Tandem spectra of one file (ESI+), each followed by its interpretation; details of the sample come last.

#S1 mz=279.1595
strong (>30%): 149.024 [C8H5O3+ (C8H18O lost)]
medium (5-30%): 57.071 [C4H9+] 167.034 [C8H7O4+ (C8H16 lost)] 219.057
weak (<5%): 71.086 79.055 104.993 201.047
Assignment: Likely Dibutyl phthalate, CCCCOC(=O)c1ccccc1C(=O)OCCCC or a close isomer (C16H22O4, [M+H]+). Likely class: Benzene and substituted derivatives. Confidence 0.81. Eluted at 1.8 min.
Possible structures for C16H22O4 [M+H]+ (probability): 81% Dibutyl phthalate, CCCCOC(=O)c1ccccc1C(=O)OCCCC; 6% Diisobutyl phthalate, CC(C)COC(=O)c1ccccc1C(=O)OCC(C)C; 13% not listed

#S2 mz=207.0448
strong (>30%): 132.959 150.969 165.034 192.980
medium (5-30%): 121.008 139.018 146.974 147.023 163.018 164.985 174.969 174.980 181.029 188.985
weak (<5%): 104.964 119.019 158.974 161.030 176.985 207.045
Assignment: Reads as inorganic or metal-containing ion. Confidence 0.80. Eluted at 1.8 min.

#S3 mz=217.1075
strong (>30%): 111.045 [C6H7O2+ (C4H10O3 lost)] 155.071 [C8H11O3+ (C2H6O2 lost)] 173.081 [C8H13O4+ (C2H4O lost)] 217.107 [C10H17O5+ precursor]
medium (5-30%): 55.055 [C4H7+ (C6H10O5 lost)] 83.050 [C5H7O+ (C5H10O4 lost)] 89.060 [C4H9O2+ (C6H8O3 lost)] 101.060 [C5H9O2+ (C5H8O3 lost)] 129.055 [C6H9O3+ (C4H8O2 lost)] 129.070 199.097 [C10H15O4+ (H2O lost)]
weak (<5%): 83.086 [C6H11+ (C4H6O5 lost)] 85.065 87.045 127.076 132.959 150.969 156.978 174.990
Assignment: [M+H]+ of C10H16O5; best candidate, uncertain: Lactone G (AA-DEG), O=C1CCCCC(=O)OCCOCCO1. Confidence 0.61. Eluted at 1.8 min.
Possible structures for C10H16O5 [M+H]+ (probability): 61% Lactone G (AA-DEG), O=C1CCCCC(=O)OCCOCCO1; 39% not listed

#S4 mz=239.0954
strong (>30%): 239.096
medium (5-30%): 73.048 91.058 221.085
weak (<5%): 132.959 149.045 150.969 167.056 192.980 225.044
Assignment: Reads as siloxane background ion. Confidence 0.95. Eluted at 1.8 min.

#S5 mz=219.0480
strong (>30%): 53.040 [C4H5+ (C8H6O2S lost)] 95.050 [C6H7O+ (C6H4OS lost)] 141.001 [C6H5O2S+ (C6H6 lost)] 219.048 [C12H11O2S+ precursor]
medium (5-30%): 77.039 [C6H5+ (C6H6O2S lost)] 81.034 [C5H5O+ (C7H6OS lost)] 98.976 105.045 116.986 132.959 150.969 177.034 191.972
weak (<5%): 123.025 163.977
Assignment: [M+H]+ of C12H10O2S; best candidate, uncertain: Diphenylsulfone, O=S(=O)(c1ccccc1)c1ccccc1. This spectrum alone may not be enough to confirm it. Confidence 0.55. Eluted at 1.8 min.
Possible structures for C12H10O2S [M+H]+ (probability): 55% Diphenylsulfone, O=S(=O)(c1ccccc1)c1ccccc1; 45% not listed

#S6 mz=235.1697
strong (>30%): 235.170 [C15H23O2+ precursor]
medium (5-30%): 57.071 [C4H9+ (C11H14O2 lost)] 132.959 150.969 179.107 [C11H15O2+ (C4H8 lost)] 192.973
weak (<5%): 53.984 67.031 84.012 95.086 [C7H11+ (C8H12O2 lost)] 98.976 112.112 113.964 116.903 129.153 130.976 131.002 133.959 139.185 149.127 149.962 161.030 166.854 173.899 175.149 [C13H19+ (C2H4O2 lost)] 181.223 191.972 217.196
Assignment: [M+H]+ of C15H22O2; a weak lead is 3,5-Ditert-butyl-4-hydroxybenzaldehyde, CC(C)(C)c1cc(C=O)cc(C(C)(C)C)c1O or something close to it. Confidence 0.56. Eluted at 1.8 min.
Possible structures for C15H22O2 [M+H]+ (probability): 35% 3,5-Ditert-butyl-4-hydroxybenzaldehyde, CC(C)(C)c1cc(C=O)cc(C(C)(C)C)c1O; 14% 3,5-Di-tert-butylsalicylaldehyde, CC(C)(C)c1cc(C=O)c(O)c(C(C)(C)C)c1; 3% 2-methylpropyl 4-butylbenzoate, CCCCc1ccc(C(=O)OCC(C)C)cc1; 48% not listed

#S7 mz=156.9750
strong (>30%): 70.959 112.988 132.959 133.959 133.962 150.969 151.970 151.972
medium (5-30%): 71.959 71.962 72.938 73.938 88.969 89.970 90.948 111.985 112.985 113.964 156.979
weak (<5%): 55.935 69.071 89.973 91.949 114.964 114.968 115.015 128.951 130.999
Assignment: Reads as inorganic or metal-containing ion. Confidence 0.80. Eluted at 1.8 min.

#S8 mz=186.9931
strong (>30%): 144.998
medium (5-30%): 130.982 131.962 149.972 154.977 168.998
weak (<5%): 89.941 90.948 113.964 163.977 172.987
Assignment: Reads as inorganic or metal-containing ion. Confidence 0.80. Eluted at 1.8 min.

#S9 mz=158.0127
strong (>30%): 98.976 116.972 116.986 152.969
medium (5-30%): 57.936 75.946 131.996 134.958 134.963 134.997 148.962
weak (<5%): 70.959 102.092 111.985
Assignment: Reads as inorganic or metal-containing ion. Confidence 0.80. Eluted at 2.0 min.

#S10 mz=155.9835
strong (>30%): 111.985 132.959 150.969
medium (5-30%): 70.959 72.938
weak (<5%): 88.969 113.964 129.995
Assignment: Reads as inorganic or metal-containing ion. Confidence 0.80. Eluted at 2.0 min.

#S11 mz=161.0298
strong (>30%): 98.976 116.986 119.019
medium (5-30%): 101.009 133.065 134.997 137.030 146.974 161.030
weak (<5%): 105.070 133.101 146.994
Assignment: Mass differences fit C2H2O to 119.019, C2H4O2 to 101.009. Eluted at 2.1 min.

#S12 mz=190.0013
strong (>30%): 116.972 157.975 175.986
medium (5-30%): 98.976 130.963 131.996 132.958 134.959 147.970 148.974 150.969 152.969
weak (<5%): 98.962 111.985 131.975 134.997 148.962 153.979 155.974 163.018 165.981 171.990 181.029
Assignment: Reads as inorganic or metal-containing ion. Confidence 0.80. Eluted at 2.1 min.

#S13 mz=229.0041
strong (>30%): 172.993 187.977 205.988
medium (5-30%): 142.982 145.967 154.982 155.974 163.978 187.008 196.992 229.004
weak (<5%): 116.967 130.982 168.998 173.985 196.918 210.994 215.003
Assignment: Reads as inorganic or metal-containing ion. Confidence 0.80. Eluted at 2.2 min.

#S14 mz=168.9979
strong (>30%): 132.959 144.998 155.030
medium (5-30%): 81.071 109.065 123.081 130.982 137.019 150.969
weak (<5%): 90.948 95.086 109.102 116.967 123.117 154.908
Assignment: Not annotated. Eluted at 2.3 min.

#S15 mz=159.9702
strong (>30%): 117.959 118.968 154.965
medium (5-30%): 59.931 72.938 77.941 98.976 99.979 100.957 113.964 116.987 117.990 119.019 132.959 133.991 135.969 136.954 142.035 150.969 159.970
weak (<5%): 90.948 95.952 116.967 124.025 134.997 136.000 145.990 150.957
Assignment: Reads as inorganic or metal-containing ion. Confidence 0.80. Eluted at 2.3 min.

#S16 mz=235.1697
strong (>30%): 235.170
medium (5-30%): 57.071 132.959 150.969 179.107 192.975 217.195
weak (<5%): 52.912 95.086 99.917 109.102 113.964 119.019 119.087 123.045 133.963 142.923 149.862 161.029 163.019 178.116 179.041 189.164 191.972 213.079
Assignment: Ion C15H23O2+, likely [M+H]+ of C15H22O2; structure open. Eluted at 2.3 min.

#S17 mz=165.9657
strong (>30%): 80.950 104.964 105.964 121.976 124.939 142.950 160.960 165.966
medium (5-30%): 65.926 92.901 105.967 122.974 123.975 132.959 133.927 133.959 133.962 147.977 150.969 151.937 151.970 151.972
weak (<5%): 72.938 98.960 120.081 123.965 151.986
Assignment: Reads as inorganic or metal-containing ion. Confidence 0.80. Eluted at 2.3 min.

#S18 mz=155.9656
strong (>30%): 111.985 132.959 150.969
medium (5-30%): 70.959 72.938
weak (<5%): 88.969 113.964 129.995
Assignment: Reads as inorganic or metal-containing ion. Confidence 0.80. Eluted at 2.3 min.

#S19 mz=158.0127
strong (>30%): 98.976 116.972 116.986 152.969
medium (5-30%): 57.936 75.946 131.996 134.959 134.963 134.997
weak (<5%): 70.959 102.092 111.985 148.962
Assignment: Reads as inorganic or metal-containing ion. Confidence 0.80. Eluted at 2.3 min.

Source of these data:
Instrument: Q Exactive
Run type: blank
Project: Tiny Earth JGI strains Batch 1
Tags: Tiny Earth, JGI, Antibiotic Discovery
